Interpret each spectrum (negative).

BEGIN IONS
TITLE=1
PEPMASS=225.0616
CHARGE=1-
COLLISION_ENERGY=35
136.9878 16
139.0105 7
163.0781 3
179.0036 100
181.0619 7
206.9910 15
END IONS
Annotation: Tentative composition C7H13O8-. Some main peaks are unassigned, so the spectrum may be mixed. It comes off at 25.6 min.

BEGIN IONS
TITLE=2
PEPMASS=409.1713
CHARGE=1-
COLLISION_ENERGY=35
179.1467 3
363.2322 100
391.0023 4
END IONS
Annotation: Tentative composition C17H29O11-. A better scan would help confirm this. Some main peaks are unassigned, so the spectrum may be mixed. It comes off at 25.6 min.

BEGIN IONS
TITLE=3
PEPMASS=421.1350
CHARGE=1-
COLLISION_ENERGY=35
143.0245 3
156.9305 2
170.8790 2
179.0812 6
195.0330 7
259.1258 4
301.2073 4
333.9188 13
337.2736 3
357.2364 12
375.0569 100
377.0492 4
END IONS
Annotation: Tentative composition C17H25O12-. A better scan would help confirm this. Some main peaks are unassigned, so the spectrum may be mixed. It comes off at 25.8 min.

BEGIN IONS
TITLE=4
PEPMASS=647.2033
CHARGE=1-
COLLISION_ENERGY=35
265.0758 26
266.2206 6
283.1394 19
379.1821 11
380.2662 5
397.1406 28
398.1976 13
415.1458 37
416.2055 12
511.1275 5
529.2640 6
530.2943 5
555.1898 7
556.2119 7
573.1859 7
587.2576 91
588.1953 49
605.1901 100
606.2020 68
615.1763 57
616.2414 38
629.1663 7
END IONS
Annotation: Tentative composition C24H39O20-. A better scan would help confirm this. It comes off at 25.9 min.

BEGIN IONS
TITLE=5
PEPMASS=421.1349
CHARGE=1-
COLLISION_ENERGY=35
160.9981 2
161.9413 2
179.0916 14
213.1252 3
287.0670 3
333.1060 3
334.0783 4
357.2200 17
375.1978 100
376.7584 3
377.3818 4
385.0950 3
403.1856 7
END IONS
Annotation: Tentative composition C17H25O12-. A better scan would help confirm this. Some main peaks are unassigned, so the spectrum may be mixed. It comes off at 25.9 min.

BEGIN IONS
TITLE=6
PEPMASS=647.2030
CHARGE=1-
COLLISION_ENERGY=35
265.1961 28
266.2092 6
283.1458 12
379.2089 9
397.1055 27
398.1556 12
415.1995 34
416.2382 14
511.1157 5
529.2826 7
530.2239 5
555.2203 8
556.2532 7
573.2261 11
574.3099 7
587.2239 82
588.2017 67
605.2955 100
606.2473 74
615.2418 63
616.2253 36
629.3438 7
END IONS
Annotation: Tentative composition C24H39O20-. A better scan would help confirm this. Some main peaks are unassigned, so the spectrum may be mixed. It comes off at 25.9 min.

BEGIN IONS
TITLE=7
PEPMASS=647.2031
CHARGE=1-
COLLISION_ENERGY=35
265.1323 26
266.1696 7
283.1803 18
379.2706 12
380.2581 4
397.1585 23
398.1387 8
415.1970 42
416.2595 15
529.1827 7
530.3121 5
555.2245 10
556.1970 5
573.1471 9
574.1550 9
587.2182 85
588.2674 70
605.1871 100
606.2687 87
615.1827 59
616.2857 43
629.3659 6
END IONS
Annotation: Tentative composition C24H39O20-. A better scan would help confirm this. Some main peaks are unassigned, so the spectrum may be mixed. It comes off at 26.0 min.

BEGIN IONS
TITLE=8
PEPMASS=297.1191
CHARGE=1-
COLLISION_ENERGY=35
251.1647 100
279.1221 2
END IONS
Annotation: Tentative composition C11H21O9-. A better scan would help confirm this. Some main peaks are unassigned, so the spectrum may be mixed. It comes off at 26.1 min.

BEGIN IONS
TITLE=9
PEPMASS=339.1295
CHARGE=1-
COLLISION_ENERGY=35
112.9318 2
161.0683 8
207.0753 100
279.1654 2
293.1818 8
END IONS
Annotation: Tentative composition C13H23O10-. This ion alone may not settle the call. Some main peaks are unassigned, so the spectrum may be mixed. It comes off at 26.1 min.

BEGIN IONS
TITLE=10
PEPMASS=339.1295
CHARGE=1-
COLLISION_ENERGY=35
161.0850 9
207.0658 100 C11H11O4-
233.0399 2
293.0481 6
END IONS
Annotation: Tentative composition C13H23O10-. This ion alone may not settle the call. (p = 0.78). It comes off at 26.1 min.

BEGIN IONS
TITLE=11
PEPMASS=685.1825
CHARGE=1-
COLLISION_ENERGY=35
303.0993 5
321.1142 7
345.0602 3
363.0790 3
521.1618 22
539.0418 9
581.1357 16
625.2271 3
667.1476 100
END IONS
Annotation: Candidate ion formulas, none certain: C20H38N4O20P-, score 0.70. If C20H38N4O20P-: fragments: 581.1357 C16H30N4O17P-, 539.0418 C13H20N2O19P-. It comes off at 26.1 min.

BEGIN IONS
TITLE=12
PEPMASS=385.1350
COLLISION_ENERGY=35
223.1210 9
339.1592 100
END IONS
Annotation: Tentative composition C14H25O12-. A better scan would help confirm this. Some main peaks are unassigned, so the spectrum may be mixed. It comes off at 26.1 min.

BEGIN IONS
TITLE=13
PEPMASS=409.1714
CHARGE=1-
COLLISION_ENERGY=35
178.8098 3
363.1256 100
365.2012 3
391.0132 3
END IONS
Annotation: Composition C17H29O11-; not identified further. A better scan would help confirm this. Some main peaks are unassigned, so the spectrum may be mixed. It comes off at 26.2 min.

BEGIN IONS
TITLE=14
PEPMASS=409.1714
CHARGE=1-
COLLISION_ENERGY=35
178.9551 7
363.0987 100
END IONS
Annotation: Composition C17H29O11-; not identified further. A better scan would help confirm this. Some main peaks are unassigned, so the spectrum may be mixed. It comes off at 26.2 min.

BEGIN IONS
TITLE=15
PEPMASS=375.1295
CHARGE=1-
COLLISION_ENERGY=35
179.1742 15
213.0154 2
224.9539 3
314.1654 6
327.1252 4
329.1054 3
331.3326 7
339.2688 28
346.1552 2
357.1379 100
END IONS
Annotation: Composition C16H23O10-; not identified further. This ion alone may not settle the call. Some main peaks are unassigned, so the spectrum may be mixed. It comes off at 26.2 min.

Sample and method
Listed for the study as a whole: Petroselinum crispum, blank sample
Acquired on: LTQ-FT (Thermo Fisher Scientific)
This injection: cultivar: Paramount; organism: Petroselinum crispum; treatment: greenhouse grown, 34S labeled; tissue: shoot
Project: LC-MS analysis of parsley
